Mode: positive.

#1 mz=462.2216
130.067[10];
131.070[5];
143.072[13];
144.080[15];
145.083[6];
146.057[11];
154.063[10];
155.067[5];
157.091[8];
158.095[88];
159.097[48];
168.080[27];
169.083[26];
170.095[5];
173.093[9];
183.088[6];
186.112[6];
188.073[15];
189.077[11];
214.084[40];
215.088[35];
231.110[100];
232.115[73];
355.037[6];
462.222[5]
Tentative composition C26H29N4O4+. The selected precursor is its M+1 isotope peak. It comes off at 406 s.

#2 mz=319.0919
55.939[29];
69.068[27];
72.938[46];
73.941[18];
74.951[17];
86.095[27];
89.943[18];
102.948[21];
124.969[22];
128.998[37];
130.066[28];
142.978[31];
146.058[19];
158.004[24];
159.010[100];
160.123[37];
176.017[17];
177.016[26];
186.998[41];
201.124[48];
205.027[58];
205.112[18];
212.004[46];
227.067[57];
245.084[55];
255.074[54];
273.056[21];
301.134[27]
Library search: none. Formula: undetermined. Small ions: 130.066 C9H8N+. It comes off at 408 s.

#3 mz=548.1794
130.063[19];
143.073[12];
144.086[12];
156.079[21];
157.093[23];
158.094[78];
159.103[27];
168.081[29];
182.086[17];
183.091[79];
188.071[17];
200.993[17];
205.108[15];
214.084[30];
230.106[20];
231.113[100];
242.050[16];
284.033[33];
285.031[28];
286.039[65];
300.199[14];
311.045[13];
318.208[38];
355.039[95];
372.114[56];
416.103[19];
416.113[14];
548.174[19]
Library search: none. Formula: undetermined. It comes off at 408 s.

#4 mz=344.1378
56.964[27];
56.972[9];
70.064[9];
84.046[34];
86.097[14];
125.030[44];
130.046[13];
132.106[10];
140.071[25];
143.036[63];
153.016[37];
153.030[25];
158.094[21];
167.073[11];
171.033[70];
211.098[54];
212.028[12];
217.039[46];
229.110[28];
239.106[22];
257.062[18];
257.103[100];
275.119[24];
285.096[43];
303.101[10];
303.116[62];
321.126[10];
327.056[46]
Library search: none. Formula: undetermined. Small ions: 86.097 C5H12N+, 70.064 C4H8N+. It comes off at 409 s.

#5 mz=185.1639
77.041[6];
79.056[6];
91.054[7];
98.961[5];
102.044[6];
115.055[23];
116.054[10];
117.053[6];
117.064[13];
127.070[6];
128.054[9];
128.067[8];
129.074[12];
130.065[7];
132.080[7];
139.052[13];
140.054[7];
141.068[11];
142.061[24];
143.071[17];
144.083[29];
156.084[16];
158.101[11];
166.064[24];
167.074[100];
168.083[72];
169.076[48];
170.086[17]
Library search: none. Formula: undetermined. It comes off at 411 s.

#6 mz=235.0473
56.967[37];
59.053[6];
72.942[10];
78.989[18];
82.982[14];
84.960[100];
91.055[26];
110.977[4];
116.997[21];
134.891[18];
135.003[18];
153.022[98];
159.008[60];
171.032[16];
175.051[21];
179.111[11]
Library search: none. Formula: undetermined. Neutral losses: CH2O2 + H2O to 171.032. It comes off at 411 s.

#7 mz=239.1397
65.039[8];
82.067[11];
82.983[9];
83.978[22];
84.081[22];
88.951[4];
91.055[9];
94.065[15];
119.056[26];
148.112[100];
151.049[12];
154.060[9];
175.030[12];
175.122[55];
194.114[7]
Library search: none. Formula candidates: C12H19N2O3+ (score 0.12, explains 51%). Small ions: 148.112 C10H14N+, 94.065 C6H8N+, 91.055 C7H7+, 84.081 C5H10N+, 65.039 C5H5+. It comes off at 411 s.

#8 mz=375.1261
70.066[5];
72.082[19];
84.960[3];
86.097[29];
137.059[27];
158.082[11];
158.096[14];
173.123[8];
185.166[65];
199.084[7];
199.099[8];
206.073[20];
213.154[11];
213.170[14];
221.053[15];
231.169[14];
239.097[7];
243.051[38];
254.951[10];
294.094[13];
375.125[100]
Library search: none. Formula: undetermined. Small ions: 158.096 C11H12N+, 158.082 C7H12NO3+, 86.097 C5H12N+, 70.066 C4H8N+. It comes off at 411 s.

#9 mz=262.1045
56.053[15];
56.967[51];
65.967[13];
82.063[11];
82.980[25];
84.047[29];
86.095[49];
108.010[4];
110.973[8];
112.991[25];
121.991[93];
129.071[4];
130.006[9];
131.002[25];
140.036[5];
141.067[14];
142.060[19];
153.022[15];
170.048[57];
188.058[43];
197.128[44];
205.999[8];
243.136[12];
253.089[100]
Tentative composition C12H17NNaO4+. Another ion of the same compound would help confirm this. Much of the strong signal is not assigned to this ion. It comes off at 426 s.

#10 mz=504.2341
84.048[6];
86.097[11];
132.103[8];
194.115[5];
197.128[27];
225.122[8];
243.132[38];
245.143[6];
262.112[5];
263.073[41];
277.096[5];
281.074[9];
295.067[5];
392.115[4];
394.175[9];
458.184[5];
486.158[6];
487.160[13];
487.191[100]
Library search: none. Formula: undetermined. Small ions: 132.103 C6H14NO2+, 86.097 C5H12N+. It comes off at 428 s.

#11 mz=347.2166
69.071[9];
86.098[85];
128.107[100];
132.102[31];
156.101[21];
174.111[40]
Composition C16H31N2O6+; not identified further. Another ion of the same compound would help confirm this. It comes off at 431 s.

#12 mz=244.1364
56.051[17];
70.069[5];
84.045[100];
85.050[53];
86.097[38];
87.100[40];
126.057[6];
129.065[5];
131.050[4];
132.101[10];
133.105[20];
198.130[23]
Tentative composition C11H19N2O4+. The selected precursor is its M+1 isotope peak. It comes off at 432 s.

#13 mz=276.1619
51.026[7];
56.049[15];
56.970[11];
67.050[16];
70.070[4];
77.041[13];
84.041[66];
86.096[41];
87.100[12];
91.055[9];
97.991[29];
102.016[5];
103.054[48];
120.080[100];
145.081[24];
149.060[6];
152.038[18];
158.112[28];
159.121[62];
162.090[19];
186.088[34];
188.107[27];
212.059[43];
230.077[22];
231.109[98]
Tentative composition C12H23N2O5+. The selected precursor is its M+1 isotope peak. It comes off at 435 s.

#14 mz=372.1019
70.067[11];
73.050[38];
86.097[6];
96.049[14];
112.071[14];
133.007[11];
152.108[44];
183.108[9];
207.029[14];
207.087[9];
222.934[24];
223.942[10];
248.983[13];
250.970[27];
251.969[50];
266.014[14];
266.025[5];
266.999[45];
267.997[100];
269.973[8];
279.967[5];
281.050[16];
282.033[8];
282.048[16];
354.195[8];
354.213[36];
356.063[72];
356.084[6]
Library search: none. Formula: undetermined. Small ions: 152.108 C9H14NO+, 86.097 C5H12N+. It comes off at 438 s.

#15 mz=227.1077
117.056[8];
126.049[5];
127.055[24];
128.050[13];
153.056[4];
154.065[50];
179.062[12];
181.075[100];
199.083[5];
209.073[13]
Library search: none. Formula: undetermined. Small ions: 127.055 C10H7+. It comes off at 446 s.

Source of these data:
Source given for the study: vinegar
MS platform: Agilent 5977B,  TripleTOF5600
Material: commercial vinegar
Data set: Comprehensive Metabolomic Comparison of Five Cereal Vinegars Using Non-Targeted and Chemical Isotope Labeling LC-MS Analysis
